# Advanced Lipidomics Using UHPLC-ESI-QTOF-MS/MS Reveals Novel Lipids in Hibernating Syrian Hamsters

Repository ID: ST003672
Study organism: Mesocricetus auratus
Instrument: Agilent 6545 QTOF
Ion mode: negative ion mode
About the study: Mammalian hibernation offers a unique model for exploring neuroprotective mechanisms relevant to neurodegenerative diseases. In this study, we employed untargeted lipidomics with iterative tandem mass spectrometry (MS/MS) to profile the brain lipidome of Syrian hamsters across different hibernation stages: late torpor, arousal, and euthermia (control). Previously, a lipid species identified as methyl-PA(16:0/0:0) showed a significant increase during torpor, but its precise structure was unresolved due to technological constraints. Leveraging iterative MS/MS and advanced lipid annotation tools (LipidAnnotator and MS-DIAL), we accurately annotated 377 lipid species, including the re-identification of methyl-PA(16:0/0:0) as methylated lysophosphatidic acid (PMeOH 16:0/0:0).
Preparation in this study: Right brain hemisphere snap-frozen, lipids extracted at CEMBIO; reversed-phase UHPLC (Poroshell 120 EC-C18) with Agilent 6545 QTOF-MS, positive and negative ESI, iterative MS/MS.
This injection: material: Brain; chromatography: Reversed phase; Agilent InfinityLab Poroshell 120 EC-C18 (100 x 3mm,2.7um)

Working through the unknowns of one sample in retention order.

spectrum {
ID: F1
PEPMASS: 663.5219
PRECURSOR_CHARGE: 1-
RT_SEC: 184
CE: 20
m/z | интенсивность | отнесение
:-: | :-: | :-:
255.2317 | 999 | C16H31O2-
407.2810 | 209 | C24H39O5-
256.2358 | 110 | 
77.0569 | 65 | 
543.3350 | 51 | 
455.1178 | 48 | 
496.9593 | 44 | 
437.2699 | 43 | 
135.0291 | 41 | C4H7O5-
419.2610 | 39 | 
359.2011 | 36 | 
619.3809 | 34 | 
155.9218 | 32 | 
527.3433 | 32 | 
343.1575 | 31 | 
577.3121 | 26 | 
521.9467 | 25 | 
645.3768 | 24 | 
437.7178 | 24 | 
407.2381 | 24 | 
285.3462 | 23 | 
408.0801 | 23 | 
399.8526 | 22 | 
408.2977 | 22 | 
643.4714 | 21 | 
359.7693 | 20 | 
}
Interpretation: Ion formula probably C40H71O7-.

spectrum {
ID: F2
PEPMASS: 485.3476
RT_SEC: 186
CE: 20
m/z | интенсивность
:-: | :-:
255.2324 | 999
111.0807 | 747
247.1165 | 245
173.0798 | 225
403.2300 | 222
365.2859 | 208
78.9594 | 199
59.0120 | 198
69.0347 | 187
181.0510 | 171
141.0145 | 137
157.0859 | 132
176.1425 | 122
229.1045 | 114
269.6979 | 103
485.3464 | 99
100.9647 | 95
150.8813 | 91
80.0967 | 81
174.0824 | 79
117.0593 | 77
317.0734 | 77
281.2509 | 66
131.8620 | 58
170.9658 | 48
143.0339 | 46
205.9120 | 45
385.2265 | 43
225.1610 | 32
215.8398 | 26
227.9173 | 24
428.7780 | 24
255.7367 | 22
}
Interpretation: Ranked ion formulas (unconfirmed): C27H49O7- (65% of fragment height). If right, neutral C27H50O7, [M-H]-. If C27H49O7-: fragment formulas: 385.2265 C20H33O7-, 365.2859 C26H37O-, 281.2509 C18H33O2-, 255.2324 C16H31O2-, 247.1165 C11H19O6-, 181.0510 C9H9O4-, 173.0798 C8H13O4-, 157.0859 C8H13O3-, 143.0339 C6H7O4-, 111.0807 C7H11O-, 69.0347 C4H5O-, 59.0120 C2H3O2-. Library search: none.

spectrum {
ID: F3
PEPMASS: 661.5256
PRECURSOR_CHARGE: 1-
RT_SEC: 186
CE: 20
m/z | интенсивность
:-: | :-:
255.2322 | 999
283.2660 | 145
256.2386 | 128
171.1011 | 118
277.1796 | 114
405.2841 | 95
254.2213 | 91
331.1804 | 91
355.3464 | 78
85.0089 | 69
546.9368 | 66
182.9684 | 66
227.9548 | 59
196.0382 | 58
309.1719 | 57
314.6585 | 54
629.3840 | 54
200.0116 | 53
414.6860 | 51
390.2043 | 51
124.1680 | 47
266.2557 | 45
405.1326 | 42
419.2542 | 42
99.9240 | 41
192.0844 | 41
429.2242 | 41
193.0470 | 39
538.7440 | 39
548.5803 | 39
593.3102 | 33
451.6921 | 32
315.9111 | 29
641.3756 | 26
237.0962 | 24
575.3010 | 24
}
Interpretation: Ranked ion formulas (unconfirmed): C36H74N2O6P- (72% of fragment height). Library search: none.
